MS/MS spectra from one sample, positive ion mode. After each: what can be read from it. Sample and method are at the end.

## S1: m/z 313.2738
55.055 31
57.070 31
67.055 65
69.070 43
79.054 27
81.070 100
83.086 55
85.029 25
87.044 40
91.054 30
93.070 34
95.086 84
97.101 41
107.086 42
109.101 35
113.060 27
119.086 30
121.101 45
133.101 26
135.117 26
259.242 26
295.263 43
A weak lead: FA 18:1;O methyl ester, C19H36O3, [M+H]+. Eluted at 5.6 min.
Peak assignments: m/z 55.055 C4H7+ | m/z 57.070 C4H9+ | m/z 67.055 C5H7+ | m/z 69.070 C5H9+ | m/z 79.054 C6H7+ | m/z 81.070 C6H9+ | m/z 83.086 C6H11+ | m/z 85.029 C4H5O2+ | m/z 87.044 C4H7O2+ | m/z 91.054 C7H7+ | m/z 93.070 C7H9+ | m/z 95.086 C7H11+ | m/z 97.101 C7H13+ | m/z 107.086 C8H11+ | m/z 109.101 C8H13+ | m/z 113.060 C6H9O2+ | m/z 119.086 C9H11+ | m/z 121.101 C9H13+ | m/z 133.101 C10H13+ | m/z 135.117 C10H15+ | m/z 259.242 C19H31+ loss of 3 H2O | m/z 295.263 C19H35O2+ loss of H2O

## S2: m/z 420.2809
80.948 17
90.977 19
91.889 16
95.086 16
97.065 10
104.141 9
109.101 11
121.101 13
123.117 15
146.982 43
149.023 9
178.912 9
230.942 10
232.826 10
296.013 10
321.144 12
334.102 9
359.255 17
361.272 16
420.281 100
By mass alone: 123.117 C9H15+, 121.101 C9H13+, 109.101 C8H13+, 97.065 C6H9O+, 95.086 C7H11+. Eluted at 5.6 min.

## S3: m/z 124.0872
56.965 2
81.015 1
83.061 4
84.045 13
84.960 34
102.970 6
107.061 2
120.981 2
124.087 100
Tentative composition C6H10N3+. This spectrum alone may not be enough to confirm it. Eluted at 5.7 min.

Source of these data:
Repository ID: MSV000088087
